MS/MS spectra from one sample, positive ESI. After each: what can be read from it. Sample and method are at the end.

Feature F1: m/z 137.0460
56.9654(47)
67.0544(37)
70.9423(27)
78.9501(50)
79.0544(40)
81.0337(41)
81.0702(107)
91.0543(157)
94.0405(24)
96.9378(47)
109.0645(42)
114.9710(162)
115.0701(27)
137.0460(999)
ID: Ion formula probably C5H5N4O+. The call may need more than this one scan. tR 1.8 min.

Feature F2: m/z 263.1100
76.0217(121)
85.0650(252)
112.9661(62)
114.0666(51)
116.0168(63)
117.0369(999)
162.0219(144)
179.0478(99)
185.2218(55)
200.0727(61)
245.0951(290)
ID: Low-mass fragments fit 85.0650 C5H9O+. Tentative formulas, best first: C15H19O2S+, score 0.10. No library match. tR 0.8 min.

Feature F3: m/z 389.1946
69.0703(64) C5H9+
79.0544(71) C6H7+
81.0700(72) C6H9+
91.1007(45)
107.0490(81) C7H7O+
107.0852(58) C8H11+
109.0644(62) C7H9O+
119.0851(58) C9H11+
135.0802(73) C9H11O+
149.0957(53) C10H13O+
155.0859(48) C12H11+
175.0752(59) C11H11O2+
177.0907(49) C11H13O2+
389.1954(999) C22H29O6+ precursor
ID: Ion formula probably C22H29O6+. A better scan would help confirm this. tR 3.8 min.

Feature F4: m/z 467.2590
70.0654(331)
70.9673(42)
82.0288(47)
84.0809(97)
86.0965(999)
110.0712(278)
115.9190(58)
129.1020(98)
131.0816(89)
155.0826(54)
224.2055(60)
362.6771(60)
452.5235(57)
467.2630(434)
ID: Low-mass fragments fit 131.0816 C5H11N2O2+, 110.0712 C5H8N3+, 86.0965 C5H12N+, 84.0809 C5H10N+, 70.0654 C4H8N+. Commonly read as 110.0712 (histidine immonium), 86.0965 (leucine or isoleucine immonium), 70.0654 (proline immonium), though other structures fit. Tentative formulas, best first: C21H35N6O6+, score 0.31. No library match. tR 3.7 min.

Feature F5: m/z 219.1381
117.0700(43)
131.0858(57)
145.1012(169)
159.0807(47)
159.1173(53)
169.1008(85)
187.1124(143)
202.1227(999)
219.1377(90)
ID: Ion formula probably C14H19O2+. Some main peaks are unassigned, so the spectrum may be mixed. tR 4.0 min.

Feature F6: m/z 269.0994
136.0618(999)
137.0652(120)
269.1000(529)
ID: Ion formula probably C11H18NaO6+. This ion alone may not settle the call. Some main peaks are unassigned, so the spectrum may be mixed. tR 0.6 min.

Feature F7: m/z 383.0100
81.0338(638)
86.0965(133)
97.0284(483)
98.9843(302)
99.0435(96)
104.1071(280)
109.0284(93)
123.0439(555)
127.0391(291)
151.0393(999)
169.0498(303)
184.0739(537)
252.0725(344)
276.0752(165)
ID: Low-mass fragments fit 127.0391 C6H7O3+, 123.0439 C7H7O2+, 109.0284 C6H5O2+, 104.1071 C5H14NO+, 97.0284 C5H5O2+, 86.0965 C5H12N+, 81.0338 C5H5O+. Commonly read as 104.1071 (choline), though other structures fit. No confident formula. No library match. tR 0.5 min.

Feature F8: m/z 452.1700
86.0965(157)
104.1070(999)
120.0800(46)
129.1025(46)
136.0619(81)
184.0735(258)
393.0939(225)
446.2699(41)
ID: Low-mass fragments fit 136.0619 C5H6N5+, 104.1070 C5H14NO+, 86.0965 C5H12N+. Commonly read as 104.1070 (choline), though other structures fit. No confident formula. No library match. tR 0.5 min.

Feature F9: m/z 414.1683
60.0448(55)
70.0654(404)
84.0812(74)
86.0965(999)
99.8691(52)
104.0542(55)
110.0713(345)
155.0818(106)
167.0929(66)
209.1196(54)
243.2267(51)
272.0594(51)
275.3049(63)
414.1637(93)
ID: Low-mass fragments fit 167.0929 C7H11N4O+, 155.0818 C7H11N2O2+, 110.0713 C5H8N3+, 86.0965 C5H12N+, 84.0812 C5H10N+, 70.0654 C4H8N+, 60.0448 C2H6NO+. Commonly read as 110.0713 (histidine immonium), 86.0965 (leucine or isoleucine immonium), 70.0654 (proline immonium), though other structures fit. Tentative formulas, best first: C21H25ClN5O2+, score 0.48. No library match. tR 3.3 min.

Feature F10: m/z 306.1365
84.0443(58) C4H6NO+
93.9411(45)
115.9266(44)
120.0116(57) C3H6NO2S+
130.0493(44) C5H8NO3+
138.0219(999) C3H8NO3S+
200.0035(45)
206.0489(69) C7H12NO4S+
246.1166(52) C11H20NO3S+ (loss of C2H4O2)
288.1260(68) C13H22NO4S+ (loss of H2O)
306.1366(765) C13H24NO5S+ precursor
ID: Ion formula probably C13H24NO5S+. tR 0.9 min.

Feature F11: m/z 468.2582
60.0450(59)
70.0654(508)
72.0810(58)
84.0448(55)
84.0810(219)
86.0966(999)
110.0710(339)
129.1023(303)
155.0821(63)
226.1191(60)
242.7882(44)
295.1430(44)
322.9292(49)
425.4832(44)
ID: Low-mass fragments fit 155.0821 C7H11N2O2+, 129.1023 C6H13N2O+, 110.0710 C5H8N3+, 86.0966 C5H12N+, 84.0810 C5H10N+, 84.0448 C4H6NO+, 72.0810 C4H10N+, 70.0654 C4H8N+, 60.0450 C2H6NO+. Commonly read as 110.0710 (histidine immonium), 86.0966 (leucine or isoleucine immonium), 84.0810 (lysine or pipecolate immonium), though other structures fit. No confident formula. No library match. tR 3.3 min.

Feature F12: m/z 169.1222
57.0340(62) C3H5O+
67.0546(462) C5H7+
79.0544(108) C6H7+ (loss of C4H10O2)
81.0701(125) C6H9+ (loss of C4H8O2)
88.9685(155)
109.0651(221) C7H9O+ (loss of C3H8O)
109.1013(862) C8H13+ (loss of C2H4O2)
119.0855(110) C9H11+ (loss of CH6O2)
128.9508(999)
137.0963(65) C9H13O+ (loss of CH4O)
141.0700(230)
146.9611(592)
151.1116(132) C10H15O+ (loss of H2O)
169.1225(498) C10H17O2+ precursor
ID: Composition C10H17O2+; not identified further. tR 3.7 min.

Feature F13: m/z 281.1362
81.0702(221) C6H9+
84.9596(62)
109.0651(251) C7H9O+
235.7740(47)
272.9377(51)
281.1350(999) C13H22NaO5+ precursor
ID: Ion formula probably C13H22NaO5+. This ion alone may not settle the call. tR 3.4 min.

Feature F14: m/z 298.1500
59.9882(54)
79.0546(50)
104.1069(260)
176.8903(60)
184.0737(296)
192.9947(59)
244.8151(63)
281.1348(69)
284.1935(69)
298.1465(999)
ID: Low-mass fragments fit 104.1069 C5H14NO+, 79.0546 C6H7+. Commonly read as 104.1069 (choline), though other structures fit. No confident formula. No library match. tR 3.8 min.

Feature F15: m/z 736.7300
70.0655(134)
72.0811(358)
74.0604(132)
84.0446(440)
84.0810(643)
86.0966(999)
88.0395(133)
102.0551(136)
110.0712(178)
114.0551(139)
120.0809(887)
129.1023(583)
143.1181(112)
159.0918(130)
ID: Low-mass fragments fit 159.0918 C10H11N2+, 143.1181 C7H15N2O+, 129.1023 C6H13N2O+, 120.0809 C8H10N+, 114.0551 C5H8NO2+, 110.0712 C5H8N3+, 102.0551 C4H8NO2+, 88.0395 C3H6NO2+, 86.0966 C5H12N+, 84.0810 C5H10N+, 84.0446 C4H6NO+, 74.0604 C3H8NO+, 72.0811 C4H10N+, 70.0655 C4H8N+. Commonly read as 120.0809 (phenylalanine immonium), 110.0712 (histidine immonium), 84.0810 (lysine or pipecolate immonium), though other structures fit. Tentative formulas, best first: C51H94NO+, score 0.21. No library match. tR 4.2 min.

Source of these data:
Organism or sample type: Mus musculus
Instrument: Q Exactive
Preparation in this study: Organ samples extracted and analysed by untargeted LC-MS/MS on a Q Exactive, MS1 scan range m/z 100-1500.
Material: heart
Sex: female
Dataset: ABX 3D Mouse Plates 22-28
